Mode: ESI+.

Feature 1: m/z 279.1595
Mz=149.024, intensity=100.00, id=C8H5O3+
Mz=279.158, intensity=36.94, id=C16H23O4+ precursor
Mz=109.101, intensity=11.55, id=C8H13+
Mz=137.097, intensity=10.34, id=C9H13O+
Mz=95.086, intensity=10.13, id=C7H11+
Mz=123.117, intensity=7.25, id=C9H15+
Mz=137.133, intensity=6.74, id=C10H17+
Mz=261.223, intensity=6.60
Mz=261.182, intensity=5.83
Mz=261.149, intensity=4.63, id=C16H21O3+ loss of H2O
Assignment: Ion C16H23O4+, likely [M+H]+ of C16H22O4; structure open. Estimated probability 0.94. It comes off at 4.8 min.
Structure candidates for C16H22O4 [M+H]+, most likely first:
- 0.20 Dibutyl phthalate, CCCCOC(=O)c1ccccc1C(=O)OCCCC
- 0.11 Diisobutyl phthalate, CC(C)COC(=O)c1ccccc1C(=O)OCC(C)C
- 0.06 MEHP, CCCCC(CC)COC(=O)c1ccccc1C(=O)O
- 0.04 Octyl hydrogen phthalate, CCCCCCCCOC(=O)c1ccccc1C(=O)O
- 0.59 other

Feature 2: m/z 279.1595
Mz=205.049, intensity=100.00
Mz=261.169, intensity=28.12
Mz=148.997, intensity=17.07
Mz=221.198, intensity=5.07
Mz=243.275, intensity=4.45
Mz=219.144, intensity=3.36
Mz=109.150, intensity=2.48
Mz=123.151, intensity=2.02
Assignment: The ion is C16H23O4+. This scan alone may not settle the call. Some main peaks are unassigned, so the spectrum may be mixed. It comes off at 4.9 min.

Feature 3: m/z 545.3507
Mz=96.081, intensity=100.00, id=C6H10N+
Mz=97.084, intensity=37.35
Mz=345.138, intensity=5.43, id=C18H22N2O3P+
Mz=305.245, intensity=5.04
Mz=394.092, intensity=4.47
Mz=313.120, intensity=3.94
Mz=472.075, intensity=3.68
Mz=183.971, intensity=3.57
Mz=202.942, intensity=3.28
Mz=208.174, intensity=3.11
Assignment: Ion formula probably C31H50N2O4P+. This ion alone may not settle the call. Estimated probability 0.63. It comes off at 4.9 min.

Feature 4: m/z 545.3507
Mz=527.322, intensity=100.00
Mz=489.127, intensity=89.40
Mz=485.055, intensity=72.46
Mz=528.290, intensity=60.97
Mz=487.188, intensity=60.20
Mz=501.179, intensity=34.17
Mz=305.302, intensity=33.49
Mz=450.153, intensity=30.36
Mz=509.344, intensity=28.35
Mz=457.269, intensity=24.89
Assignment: Ion formula probably C31H50N2O4P+. This ion alone may not settle the call. It comes off at 4.9 min.

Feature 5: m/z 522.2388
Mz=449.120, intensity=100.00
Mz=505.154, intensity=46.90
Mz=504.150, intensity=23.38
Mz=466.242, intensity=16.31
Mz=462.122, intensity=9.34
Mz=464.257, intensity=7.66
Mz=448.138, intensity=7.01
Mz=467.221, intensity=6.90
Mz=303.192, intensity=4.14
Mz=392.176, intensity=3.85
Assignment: Ion formula probably C32H32N3O4+. This scan alone may not settle the call. Some main peaks are unassigned, so the spectrum may be mixed. It comes off at 5.0 min.

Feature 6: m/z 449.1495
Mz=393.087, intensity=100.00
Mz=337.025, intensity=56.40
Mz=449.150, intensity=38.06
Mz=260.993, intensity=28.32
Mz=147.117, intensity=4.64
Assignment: Formula candidates: C19H31O8P2+ (score 0.44, explains 100%). Mass differences fit C4H8 to 393.087. It comes off at 5.0 min.

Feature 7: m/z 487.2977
Mz=375.173, intensity=100.00, id=C21H28O4P+
Mz=319.110, intensity=19.46, id=C17H20O4P+
Mz=431.235, intensity=14.60, id=C25H36O4P+ loss of C4H8
Assignment: [M+H]+ of C29H43O4P; best candidate, uncertain: CC(C)(C)c1cc2c(c(C(C)(C)C)c1)OP(=O)(O)Oc1c(cc(C(C)(C)C)cc1C(C)(C)C)C2. Estimated probability 0.54. It comes off at 5.0 min.
Structure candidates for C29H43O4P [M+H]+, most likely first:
- 0.54 CC(C)(C)c1cc2c(c(C(C)(C)C)c1)OP(=O)(O)Oc1c(cc(C(C)(C)C)cc1C(C)(C)C)C2
- 0.04 CC(C)(C)c1ccc2c(C(C)(C)C)c1Cc1c(C(C)(C)C)ccc(c1C(C)(C)C)OP(=O)(O)O2
- 0.04 COP1(=O)Oc2c(cc(C(C)(C)C)cc2C(C)(C)C)-c2cc(C(C)(C)C)cc(C(C)(C)C)c2O1
- 0.04 CC(C)(C)c1cc2c(c(C(C)(C)C)c1)Cc1c(cc(C(C)(C)C)cc1C(C)(C)C)OP(=O)(O)O2
- 0.34 other

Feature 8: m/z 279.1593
Mz=149.024, intensity=100.00, id=C8H5O3+
Mz=279.158, intensity=21.69, id=C16H23O4+ precursor
Mz=109.101, intensity=9.20, id=C8H13+
Mz=137.097, intensity=9.11, id=C9H13O+
Mz=95.085, intensity=7.79, id=C7H11+
Mz=123.081, intensity=5.79, id=C8H11O+
Mz=121.101, intensity=5.53, id=C9H13+
Mz=123.117, intensity=5.47, id=C9H15+
Mz=261.221, intensity=5.10
Mz=221.116, intensity=4.40
Assignment: Ion C16H23O4+, likely [M+H]+ of C16H22O4; structure open. Class: Benzene and substituted derivatives. Estimated probability 0.92. It comes off at 5.1 min.
Structure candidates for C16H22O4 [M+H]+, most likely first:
- 0.30 Dibutyl phthalate, CCCCOC(=O)c1ccccc1C(=O)OCCCC
- 0.07 Diisobutyl phthalate, CC(C)COC(=O)c1ccccc1C(=O)OCC(C)C
- 0.05 MEHP, CCCCC(CC)COC(=O)c1ccccc1C(=O)O
- 0.58 other

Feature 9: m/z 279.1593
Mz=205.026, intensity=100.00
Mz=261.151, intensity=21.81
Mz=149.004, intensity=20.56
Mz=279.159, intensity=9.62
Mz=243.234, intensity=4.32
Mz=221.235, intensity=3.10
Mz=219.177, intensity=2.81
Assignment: The ion is C16H23O4+. This scan alone may not settle the call. Some main peaks are unassigned, so the spectrum may be mixed. It comes off at 5.1 min.

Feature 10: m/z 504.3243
Mz=375.173, intensity=100.00, id=C21H28O4P+
Mz=431.235, intensity=71.04, id=C25H36O4P+ loss of C4H11N
Mz=487.298, intensity=20.35, id=C29H44O4P+ loss of NH3
Mz=319.110, intensity=5.79, id=C17H20O4P+
Assignment: Ion formula probably C29H47NO4P+. Estimated probability 0.59. It comes off at 5.1 min.
Structure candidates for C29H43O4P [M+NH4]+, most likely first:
- 0.47 CC(C)(C)c1cc2c(c(C(C)(C)C)c1)OP(=O)(O)Oc1c(cc(C(C)(C)C)cc1C(C)(C)C)C2
- 0.53 other

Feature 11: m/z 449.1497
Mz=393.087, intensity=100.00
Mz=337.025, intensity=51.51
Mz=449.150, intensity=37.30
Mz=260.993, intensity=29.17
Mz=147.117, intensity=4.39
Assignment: Formula candidates: C19H31O8P2+ (score 0.44, explains 100%). Mass differences fit C4H8 to 393.087. It comes off at 5.1 min.

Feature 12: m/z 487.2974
Mz=375.173, intensity=100.00, id=C21H28O4P+
Mz=319.110, intensity=19.42, id=C17H20O4P+
Mz=431.235, intensity=14.39, id=C25H36O4P+ loss of C4H8
Assignment: [M+H]+ of C29H43O4P; best candidate, uncertain: CC(C)(C)c1cc2c(c(C(C)(C)C)c1)OP(=O)(O)Oc1c(cc(C(C)(C)C)cc1C(C)(C)C)C2. Class: Organic phosphoric acids and derivatives. Estimated probability 0.54. It comes off at 5.2 min.
Structure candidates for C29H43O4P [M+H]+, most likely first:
- 0.54 CC(C)(C)c1cc2c(c(C(C)(C)C)c1)OP(=O)(O)Oc1c(cc(C(C)(C)C)cc1C(C)(C)C)C2
- 0.04 CC(C)(C)c1ccc2c(C(C)(C)C)c1Cc1c(C(C)(C)C)ccc(c1C(C)(C)C)OP(=O)(O)O2
- 0.04 COP1(=O)Oc2c(cc(C(C)(C)C)cc2C(C)(C)C)-c2cc(C(C)(C)C)cc(C(C)(C)C)c2O1
- 0.04 CC(C)(C)c1cc2c(c(C(C)(C)C)c1)Cc1c(cc(C(C)(C)C)cc1C(C)(C)C)OP(=O)(O)O2
- 0.34 other

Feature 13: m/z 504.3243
Mz=375.173, intensity=100.00, id=C21H28O4P+
Mz=431.235, intensity=72.41, id=C25H36O4P+ loss of C4H11N
Mz=487.298, intensity=19.43, id=C29H44O4P+ loss of NH3
Mz=319.110, intensity=5.27, id=C17H20O4P+
Assignment: Ion formula probably C29H47NO4P+. Estimated probability 0.59. It comes off at 5.2 min.
Structure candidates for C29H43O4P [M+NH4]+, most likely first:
- 0.47 CC(C)(C)c1cc2c(c(C(C)(C)C)c1)OP(=O)(O)Oc1c(cc(C(C)(C)C)cc1C(C)(C)C)C2
- 0.53 other

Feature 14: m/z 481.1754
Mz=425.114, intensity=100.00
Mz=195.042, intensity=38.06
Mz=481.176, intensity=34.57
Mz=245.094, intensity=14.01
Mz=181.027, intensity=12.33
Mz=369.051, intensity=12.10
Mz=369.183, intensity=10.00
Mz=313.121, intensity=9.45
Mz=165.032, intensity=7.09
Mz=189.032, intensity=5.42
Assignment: Formula candidates: C20H35O9P2+ (score 0.39, explains 100%); C25H31NaO6P+ (score 0.16, explains 100%). Mass differences fit C4H8 to 425.114. It comes off at 5.2 min.

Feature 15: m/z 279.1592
Mz=149.024, intensity=100.00, id=C8H5O3+
Mz=279.157, intensity=20.41, id=C16H23O4+ precursor
Mz=137.096, intensity=6.04, id=C9H13O+
Mz=109.102, intensity=5.65, id=C8H13+
Mz=261.221, intensity=4.38
Mz=121.101, intensity=4.31, id=C9H13+
Mz=223.135, intensity=4.14
Mz=261.148, intensity=4.10, id=C16H21O3+ loss of H2O
Mz=95.085, intensity=3.44
Mz=261.182, intensity=3.36
Assignment: Ion C16H23O4+, likely [M+H]+ of C16H22O4; structure open. Estimated probability 0.94. It comes off at 5.3 min.
Structure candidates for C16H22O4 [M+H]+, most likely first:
- 0.30 Dibutyl phthalate, CCCCOC(=O)c1ccccc1C(=O)OCCCC
- 0.07 Diisobutyl phthalate, CC(C)COC(=O)c1ccccc1C(=O)OCC(C)C
- 0.05 MEHP, CCCCC(CC)COC(=O)c1ccccc1C(=O)O
- 0.58 other

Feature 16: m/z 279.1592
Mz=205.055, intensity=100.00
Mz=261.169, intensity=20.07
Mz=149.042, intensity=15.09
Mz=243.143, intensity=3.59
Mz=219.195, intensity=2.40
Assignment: The ion is C16H23O4+. This scan alone may not settle the call. Some main peaks are unassigned, so the spectrum may be mixed. It comes off at 5.3 min.

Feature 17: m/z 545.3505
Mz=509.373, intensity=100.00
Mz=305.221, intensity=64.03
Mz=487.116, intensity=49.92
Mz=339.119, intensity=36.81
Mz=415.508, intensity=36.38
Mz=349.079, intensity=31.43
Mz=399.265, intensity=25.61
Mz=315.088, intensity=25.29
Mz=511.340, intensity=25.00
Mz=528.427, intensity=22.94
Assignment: Ion formula probably C31H50N2O4P+. This ion alone may not settle the call. It comes off at 5.4 min.

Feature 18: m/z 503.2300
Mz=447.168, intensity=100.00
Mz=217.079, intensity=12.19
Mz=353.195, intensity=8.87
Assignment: Ion formula probably C25H35N4O5S+. This scan alone may not settle the call. It comes off at 5.4 min.

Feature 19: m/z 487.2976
Mz=375.173, intensity=100.00, id=C21H28O4P+
Mz=319.110, intensity=18.97, id=C17H20O4P+
Mz=431.235, intensity=14.90, id=C25H36O4P+ loss of C4H8
Assignment: [M+H]+ of C29H43O4P; best candidate, uncertain: CC(C)(C)c1cc2c(c(C(C)(C)C)c1)OP(=O)(O)Oc1c(cc(C(C)(C)C)cc1C(C)(C)C)C2. Estimated probability 0.54. It comes off at 5.5 min.
Structure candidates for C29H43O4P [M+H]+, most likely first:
- 0.54 CC(C)(C)c1cc2c(c(C(C)(C)C)c1)OP(=O)(O)Oc1c(cc(C(C)(C)C)cc1C(C)(C)C)C2
- 0.04 CC(C)(C)c1ccc2c(C(C)(C)C)c1Cc1c(C(C)(C)C)ccc(c1C(C)(C)C)OP(=O)(O)O2
- 0.04 COP1(=O)Oc2c(cc(C(C)(C)C)cc2C(C)(C)C)-c2cc(C(C)(C)C)cc(C(C)(C)C)c2O1
- 0.04 CC(C)(C)c1cc2c(c(C(C)(C)C)c1)Cc1c(cc(C(C)(C)C)cc1C(C)(C)C)OP(=O)(O)O2
- 0.34 other

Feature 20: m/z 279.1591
Mz=149.024, intensity=100.00, id=C8H5O3+
Mz=279.157, intensity=18.36, id=C16H23O4+ precursor
Mz=137.097, intensity=3.95
Mz=261.223, intensity=3.85
Mz=95.085, intensity=3.72
Mz=123.081, intensity=3.51
Mz=261.186, intensity=3.25
Mz=135.117, intensity=2.66
Mz=261.145, intensity=2.40
Mz=151.113, intensity=2.30
Assignment: Tentatively Dibutyl phthalate, CCCCOC(=O)c1ccccc1C(=O)OCCCC or a related isomer (C16H22O4, [M+H]+). Estimated probability 0.51. It comes off at 5.5 min.
Structure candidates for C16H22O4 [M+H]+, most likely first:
- 0.51 Dibutyl phthalate, CCCCOC(=O)c1ccccc1C(=O)OCCCC
- 0.07 Diisobutyl phthalate, CC(C)COC(=O)c1ccccc1C(=O)OCC(C)C
- 0.05 MEHP, CCCCC(CC)COC(=O)c1ccccc1C(=O)O
- 0.37 other

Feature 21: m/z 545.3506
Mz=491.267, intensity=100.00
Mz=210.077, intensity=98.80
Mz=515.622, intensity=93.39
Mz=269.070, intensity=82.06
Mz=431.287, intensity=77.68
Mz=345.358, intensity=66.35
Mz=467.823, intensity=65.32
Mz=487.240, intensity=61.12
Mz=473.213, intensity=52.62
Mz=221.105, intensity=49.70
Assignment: Ion formula probably C31H50N2O4P+. This ion alone may not settle the call. It comes off at 5.5 min.

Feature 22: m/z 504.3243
Mz=375.173, intensity=100.00, id=C21H28O4P+
Mz=431.235, intensity=69.82, id=C25H36O4P+ loss of C4H11N
Mz=487.298, intensity=19.76, id=C29H44O4P+ loss of NH3
Mz=319.109, intensity=5.58, id=C17H20O4P+
Assignment: Ion formula probably C29H47NO4P+. Estimated probability 0.59. It comes off at 5.5 min.
Structure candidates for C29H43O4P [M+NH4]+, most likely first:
- 0.47 CC(C)(C)c1cc2c(c(C(C)(C)C)c1)OP(=O)(O)Oc1c(cc(C(C)(C)C)cc1C(C)(C)C)C2
- 0.53 other

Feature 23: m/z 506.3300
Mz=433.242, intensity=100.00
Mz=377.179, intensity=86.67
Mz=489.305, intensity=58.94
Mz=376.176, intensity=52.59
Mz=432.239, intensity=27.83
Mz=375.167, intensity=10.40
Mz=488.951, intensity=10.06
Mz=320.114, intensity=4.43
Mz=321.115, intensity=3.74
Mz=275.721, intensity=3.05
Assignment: Ion formula probably C29H47NO4P+. What was isolated is the M+2 isotope of that ion. It comes off at 5.6 min.

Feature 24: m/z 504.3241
Mz=375.173, intensity=100.00, id=C21H28O4P+
Mz=431.235, intensity=68.80, id=C25H36O4P+ loss of C4H11N
Mz=487.299, intensity=19.96, id=C29H44O4P+ loss of NH3
Mz=319.110, intensity=4.97, id=C17H20O4P+
Assignment: Ion formula probably C29H47NO4P+. Estimated probability 0.59. It comes off at 5.7 min.
Structure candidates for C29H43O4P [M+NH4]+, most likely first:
- 0.47 CC(C)(C)c1cc2c(c(C(C)(C)C)c1)OP(=O)(O)Oc1c(cc(C(C)(C)C)cc1C(C)(C)C)C2
- 0.53 other

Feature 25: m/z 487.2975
Mz=375.173, intensity=100.00, id=C21H28O4P+
Mz=319.110, intensity=20.03, id=C17H20O4P+
Mz=431.235, intensity=14.49, id=C25H36O4P+ loss of C4H8
Assignment: [M+H]+ of C29H43O4P; best candidate, uncertain: CC(C)(C)c1cc2c(c(C(C)(C)C)c1)OP(=O)(O)Oc1c(cc(C(C)(C)C)cc1C(C)(C)C)C2. Class: Organic phosphoric acids and derivatives. Estimated probability 0.54. It comes off at 5.7 min.
Structure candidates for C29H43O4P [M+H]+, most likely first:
- 0.54 CC(C)(C)c1cc2c(c(C(C)(C)C)c1)OP(=O)(O)Oc1c(cc(C(C)(C)C)cc1C(C)(C)C)C2
- 0.04 CC(C)(C)c1ccc2c(C(C)(C)C)c1Cc1c(C(C)(C)C)ccc(c1C(C)(C)C)OP(=O)(O)O2
- 0.04 COP1(=O)Oc2c(cc(C(C)(C)C)cc2C(C)(C)C)-c2cc(C(C)(C)C)cc(C(C)(C)C)c2O1
- 0.04 CC(C)(C)c1cc2c(c(C(C)(C)C)c1)Cc1c(cc(C(C)(C)C)cc1C(C)(C)C)OP(=O)(O)O2
- 0.34 other

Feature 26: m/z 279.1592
Mz=149.024, intensity=100.00, id=C8H5O3+
Mz=279.158, intensity=12.90, id=C16H23O4+ precursor
Mz=109.101, intensity=4.18, id=C8H13+
Mz=121.102, intensity=3.70
Mz=123.080, intensity=3.10
Mz=261.222, intensity=2.28
Mz=151.112, intensity=2.15
Mz=137.097, intensity=2.04
Assignment: Tentatively Dibutyl phthalate, CCCCOC(=O)c1ccccc1C(=O)OCCCC or a related isomer (C16H22O4, [M+H]+). Estimated probability 0.51. It comes off at 5.7 min.
Structure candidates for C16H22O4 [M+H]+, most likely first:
- 0.51 Dibutyl phthalate, CCCCOC(=O)c1ccccc1C(=O)OCCCC
- 0.07 Diisobutyl phthalate, CC(C)COC(=O)c1ccccc1C(=O)OCC(C)C
- 0.05 MEHP, CCCCC(CC)COC(=O)c1ccccc1C(=O)O
- 0.37 other

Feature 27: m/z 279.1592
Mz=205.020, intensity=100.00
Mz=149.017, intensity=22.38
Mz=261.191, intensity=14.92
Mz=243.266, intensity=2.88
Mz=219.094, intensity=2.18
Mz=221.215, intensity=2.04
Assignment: The ion is C16H23O4+. This scan alone may not settle the call. Some main peaks are unassigned, so the spectrum may be mixed. It comes off at 5.7 min.

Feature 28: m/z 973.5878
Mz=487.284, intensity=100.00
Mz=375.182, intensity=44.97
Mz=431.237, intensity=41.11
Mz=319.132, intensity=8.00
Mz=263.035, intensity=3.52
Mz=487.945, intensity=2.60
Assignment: Ion formula probably C58H87O8P2+. This scan alone may not settle the call. It comes off at 5.9 min.

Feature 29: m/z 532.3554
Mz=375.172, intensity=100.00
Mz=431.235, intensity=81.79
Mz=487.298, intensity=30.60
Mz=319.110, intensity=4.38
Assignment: Formula candidates: C31H51NO4P+ (score 0.40, explains 100%). Mass differences fit C2H7N to 487.298. It comes off at 6.0 min.

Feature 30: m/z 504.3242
Mz=375.173, intensity=100.00, id=C21H28O4P+
Mz=431.235, intensity=71.63, id=C25H36O4P+ loss of C4H11N
Mz=487.298, intensity=19.49, id=C29H44O4P+ loss of NH3
Mz=319.109, intensity=4.77, id=C17H20O4P+
Assignment: Ion formula probably C29H47NO4P+. Estimated probability 0.59. It comes off at 6.0 min.
Structure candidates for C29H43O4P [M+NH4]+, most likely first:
- 0.47 CC(C)(C)c1cc2c(c(C(C)(C)C)c1)OP(=O)(O)Oc1c(cc(C(C)(C)C)cc1C(C)(C)C)C2
- 0.53 other

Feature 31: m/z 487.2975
Mz=375.173, intensity=100.00, id=C21H28O4P+
Mz=319.110, intensity=19.27, id=C17H20O4P+
Mz=431.235, intensity=14.64, id=C25H36O4P+ loss of C4H8
Assignment: [M+H]+ of C29H43O4P; best candidate, uncertain: CC(C)(C)c1cc2c(c(C(C)(C)C)c1)OP(=O)(O)Oc1c(cc(C(C)(C)C)cc1C(C)(C)C)C2. Estimated probability 0.54. It comes off at 6.0 min.
Structure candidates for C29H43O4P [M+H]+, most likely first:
- 0.54 CC(C)(C)c1cc2c(c(C(C)(C)C)c1)OP(=O)(O)Oc1c(cc(C(C)(C)C)cc1C(C)(C)C)C2
- 0.04 CC(C)(C)c1ccc2c(C(C)(C)C)c1Cc1c(C(C)(C)C)ccc(c1C(C)(C)C)OP(=O)(O)O2
- 0.04 COP1(=O)Oc2c(cc(C(C)(C)C)cc2C(C)(C)C)-c2cc(C(C)(C)C)cc(C(C)(C)C)c2O1
- 0.04 CC(C)(C)c1cc2c(c(C(C)(C)C)c1)Cc1c(cc(C(C)(C)C)cc1C(C)(C)C)OP(=O)(O)O2
- 0.34 other

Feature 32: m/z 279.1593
Mz=149.024, intensity=100.00, id=C8H5O3+
Mz=279.157, intensity=10.49, id=C16H23O4+ precursor
Mz=137.096, intensity=3.85
Mz=261.222, intensity=2.92
Mz=123.081, intensity=2.89
Mz=261.090, intensity=2.74
Mz=109.101, intensity=2.58
Mz=121.102, intensity=2.31
Mz=110.065, intensity=2.24
Mz=151.109, intensity=2.07
Assignment: Tentatively Dibutyl phthalate, CCCCOC(=O)c1ccccc1C(=O)OCCCC or a related isomer (C16H22O4, [M+H]+). Class: Benzene and substituted derivatives. Estimated probability 0.51. It comes off at 6.0 min.
Structure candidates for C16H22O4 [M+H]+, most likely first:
- 0.51 Dibutyl phthalate, CCCCOC(=O)c1ccccc1C(=O)OCCCC
- 0.07 Diisobutyl phthalate, CC(C)COC(=O)c1ccccc1C(=O)OCC(C)C
- 0.05 MEHP, CCCCC(CC)COC(=O)c1ccccc1C(=O)O
- 0.37 other

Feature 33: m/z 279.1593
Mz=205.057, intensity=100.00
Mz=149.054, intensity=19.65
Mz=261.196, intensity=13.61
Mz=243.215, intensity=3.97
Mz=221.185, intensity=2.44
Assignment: The ion is C16H23O4+. This scan alone may not settle the call. Some main peaks are unassigned, so the spectrum may be mixed. It comes off at 6.0 min.

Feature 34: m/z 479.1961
Mz=479.196, intensity=100.00, id=C21H37O8P2+ precursor
Mz=423.134, intensity=56.79, id=C17H29O8P2+ loss of C4H8
Mz=193.063, intensity=32.84, id=C7H14O4P+
Mz=179.047, intensity=18.86, id=C6H12O4P+
Mz=163.052, intensity=17.37, id=C6H12O3P+
Mz=447.171, intensity=9.78, id=C20H33O7P2+ loss of CH4O
Mz=283.110, intensity=7.40, id=C14H20O4P+
Mz=161.037, intensity=6.70, id=C6H10O3P+
Mz=245.094, intensity=5.31, id=C11H18O4P+
Mz=367.072, intensity=4.45, id=C13H21O8P2+
Assignment: Ion formula probably C21H37O8P2+. Estimated probability 0.58. It comes off at 6.1 min.

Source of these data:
Organism or sample type: Homo sapiens
Mass spectrometer: LTQ Velos ETD
Method: LC-MS/MS lipidomics, positive mode
Clinical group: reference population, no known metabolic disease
Material: cerebrospinal fluid
Title: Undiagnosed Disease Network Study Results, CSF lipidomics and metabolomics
